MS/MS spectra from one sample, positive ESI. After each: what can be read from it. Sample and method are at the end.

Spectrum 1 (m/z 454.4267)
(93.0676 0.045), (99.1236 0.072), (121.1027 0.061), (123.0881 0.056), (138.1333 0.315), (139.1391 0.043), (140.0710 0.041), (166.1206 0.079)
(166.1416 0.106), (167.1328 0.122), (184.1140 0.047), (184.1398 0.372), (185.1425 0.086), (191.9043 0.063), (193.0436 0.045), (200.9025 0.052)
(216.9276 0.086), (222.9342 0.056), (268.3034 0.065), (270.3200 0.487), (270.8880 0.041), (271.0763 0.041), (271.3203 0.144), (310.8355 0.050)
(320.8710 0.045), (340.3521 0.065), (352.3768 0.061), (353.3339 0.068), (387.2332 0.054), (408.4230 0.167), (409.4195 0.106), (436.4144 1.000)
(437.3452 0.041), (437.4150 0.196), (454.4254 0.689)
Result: Losses from the precursor: H2O to 436.4144, CH2O2 to 408.4230. Ion formula C28H56NO3+; adduct and structure open. A better scan would help confirm this. It comes off at 8.2 min.

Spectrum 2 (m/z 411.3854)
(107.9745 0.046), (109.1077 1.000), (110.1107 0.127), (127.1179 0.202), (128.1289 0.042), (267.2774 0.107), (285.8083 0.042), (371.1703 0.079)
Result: Ion formula C26H51O3+; adduct and structure open. A better scan would help confirm this. Much of the strong signal is not assigned to this ion. It comes off at 8.2 min.

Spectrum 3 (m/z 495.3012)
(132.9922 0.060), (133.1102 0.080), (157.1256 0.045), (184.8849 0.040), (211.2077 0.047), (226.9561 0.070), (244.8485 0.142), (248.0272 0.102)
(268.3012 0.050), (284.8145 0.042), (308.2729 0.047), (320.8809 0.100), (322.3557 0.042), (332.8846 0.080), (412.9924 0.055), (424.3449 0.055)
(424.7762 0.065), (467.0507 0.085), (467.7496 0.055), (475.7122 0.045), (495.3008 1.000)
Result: Ion formula C29H45NaO3P+; adduct and structure open. Another ion of the same compound would help confirm this. It comes off at 8.2 min.

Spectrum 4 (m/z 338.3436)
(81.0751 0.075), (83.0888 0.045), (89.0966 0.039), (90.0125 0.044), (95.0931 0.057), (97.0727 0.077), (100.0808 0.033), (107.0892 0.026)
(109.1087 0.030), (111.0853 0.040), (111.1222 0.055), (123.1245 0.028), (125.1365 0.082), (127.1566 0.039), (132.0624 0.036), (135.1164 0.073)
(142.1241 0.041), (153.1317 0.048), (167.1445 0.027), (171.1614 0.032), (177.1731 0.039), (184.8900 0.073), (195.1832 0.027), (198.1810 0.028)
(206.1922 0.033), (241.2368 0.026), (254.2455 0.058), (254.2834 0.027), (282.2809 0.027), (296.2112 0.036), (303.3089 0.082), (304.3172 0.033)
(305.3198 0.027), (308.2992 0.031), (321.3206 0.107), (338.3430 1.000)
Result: Losses from the precursor: C4H8 to 282.2809. Ion formula C22H44NO+; adduct and structure open. A better scan would help confirm this. It comes off at 8.3 min.

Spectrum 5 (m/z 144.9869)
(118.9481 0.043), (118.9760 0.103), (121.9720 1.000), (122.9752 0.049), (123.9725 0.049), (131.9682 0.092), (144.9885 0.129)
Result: Likely inorganic or metal-containing ion. Confidence 0.80. It comes off at 8.4 min.

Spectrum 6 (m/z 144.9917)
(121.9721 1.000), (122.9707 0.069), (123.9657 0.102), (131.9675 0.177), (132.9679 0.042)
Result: Likely inorganic or metal-containing ion. Confidence 0.80. It comes off at 8.6 min.

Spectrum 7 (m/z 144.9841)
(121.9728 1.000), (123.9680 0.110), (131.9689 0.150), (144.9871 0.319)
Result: Tentative composition C5H2N2NaS+. A better scan would help confirm this. Much of the strong signal is not assigned to this ion. It comes off at 8.7 min.

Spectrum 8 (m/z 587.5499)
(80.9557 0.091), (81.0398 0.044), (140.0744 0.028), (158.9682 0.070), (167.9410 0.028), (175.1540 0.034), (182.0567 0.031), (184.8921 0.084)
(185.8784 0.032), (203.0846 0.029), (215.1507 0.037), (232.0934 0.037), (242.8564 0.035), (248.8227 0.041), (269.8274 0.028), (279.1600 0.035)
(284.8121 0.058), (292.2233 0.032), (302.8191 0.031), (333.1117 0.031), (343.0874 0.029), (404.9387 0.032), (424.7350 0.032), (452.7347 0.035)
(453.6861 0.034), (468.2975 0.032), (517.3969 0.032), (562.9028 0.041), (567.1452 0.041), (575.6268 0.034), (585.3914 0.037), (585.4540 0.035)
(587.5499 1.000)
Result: Tentative composition C36H72N2NaO2+. Another ion of the same compound would help confirm this. It comes off at 8.8 min.

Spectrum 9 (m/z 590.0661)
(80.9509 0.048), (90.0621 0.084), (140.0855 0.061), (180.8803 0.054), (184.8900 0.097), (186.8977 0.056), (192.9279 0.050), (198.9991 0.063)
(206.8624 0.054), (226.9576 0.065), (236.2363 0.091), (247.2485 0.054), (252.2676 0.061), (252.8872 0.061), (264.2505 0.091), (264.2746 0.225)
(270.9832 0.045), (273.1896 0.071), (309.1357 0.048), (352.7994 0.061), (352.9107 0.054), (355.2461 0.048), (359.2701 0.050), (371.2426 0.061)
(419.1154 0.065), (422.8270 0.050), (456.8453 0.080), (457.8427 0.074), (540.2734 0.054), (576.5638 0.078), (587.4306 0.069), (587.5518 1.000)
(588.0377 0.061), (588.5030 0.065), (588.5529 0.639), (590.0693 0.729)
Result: Likely inorganic or metal-containing ion. A better scan would help confirm this. Confidence 0.78. It comes off at 8.8 min.

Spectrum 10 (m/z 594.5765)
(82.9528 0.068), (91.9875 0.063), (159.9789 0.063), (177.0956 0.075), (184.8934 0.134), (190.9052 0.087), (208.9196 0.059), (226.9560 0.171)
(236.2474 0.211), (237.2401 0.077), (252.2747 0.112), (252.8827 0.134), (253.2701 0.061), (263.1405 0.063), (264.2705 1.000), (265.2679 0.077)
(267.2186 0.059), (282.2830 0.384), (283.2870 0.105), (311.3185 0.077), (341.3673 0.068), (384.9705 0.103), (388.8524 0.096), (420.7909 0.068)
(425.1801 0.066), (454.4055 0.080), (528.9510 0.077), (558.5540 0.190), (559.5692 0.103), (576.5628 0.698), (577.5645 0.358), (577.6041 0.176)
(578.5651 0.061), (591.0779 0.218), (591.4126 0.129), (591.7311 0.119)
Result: Losses from the precursor: H2O to 576.5628, 2 H2O to 558.5540. No confident formula. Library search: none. It comes off at 8.8 min.

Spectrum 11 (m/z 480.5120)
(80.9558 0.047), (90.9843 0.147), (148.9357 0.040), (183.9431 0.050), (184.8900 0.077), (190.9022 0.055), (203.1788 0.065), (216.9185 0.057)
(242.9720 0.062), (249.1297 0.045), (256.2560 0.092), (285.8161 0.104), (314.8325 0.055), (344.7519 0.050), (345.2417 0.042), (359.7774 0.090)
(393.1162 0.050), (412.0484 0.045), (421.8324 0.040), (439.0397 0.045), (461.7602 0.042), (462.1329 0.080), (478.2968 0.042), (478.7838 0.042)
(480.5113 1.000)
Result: Tentative composition C32H66NO+. A better scan would help confirm this. It comes off at 8.9 min.

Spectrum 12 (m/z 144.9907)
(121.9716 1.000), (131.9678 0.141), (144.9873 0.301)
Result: Likely inorganic or metal-containing ion. Confidence 0.80. It comes off at 9.0 min.

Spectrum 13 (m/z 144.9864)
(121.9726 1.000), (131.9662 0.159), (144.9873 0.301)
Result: Likely inorganic or metal-containing ion. A better scan would help confirm this. Confidence 0.75. It comes off at 9.0 min.

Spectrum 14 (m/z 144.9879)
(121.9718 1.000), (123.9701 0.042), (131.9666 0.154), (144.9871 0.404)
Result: Likely inorganic or metal-containing ion. Confidence 0.80. It comes off at 9.0 min.

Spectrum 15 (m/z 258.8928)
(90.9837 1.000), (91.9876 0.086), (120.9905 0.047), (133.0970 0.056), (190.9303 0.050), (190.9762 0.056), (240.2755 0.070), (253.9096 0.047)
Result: Tentative composition C4HClKN4OS2+. A better scan would help confirm this. Confidence 0.56. It comes off at 9.1 min.

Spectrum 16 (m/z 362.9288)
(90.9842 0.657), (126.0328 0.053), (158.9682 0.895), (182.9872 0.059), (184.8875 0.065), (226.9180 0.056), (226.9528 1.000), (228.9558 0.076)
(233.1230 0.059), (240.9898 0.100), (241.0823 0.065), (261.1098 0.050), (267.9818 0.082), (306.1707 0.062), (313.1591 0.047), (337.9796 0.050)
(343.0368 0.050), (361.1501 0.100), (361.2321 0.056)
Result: Likely inorganic or metal-containing ion. Confidence 0.80. It comes off at 9.2 min.

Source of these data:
Organism: Homo sapiens
Instrument: impact
Time: day 2
Method: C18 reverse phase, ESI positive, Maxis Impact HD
Clinical group: healthy
Extract: ethanol-water (9:1)
Material: feces
Data set: Malawi Legume Study
Keywords: Stool, metabolomics
Repository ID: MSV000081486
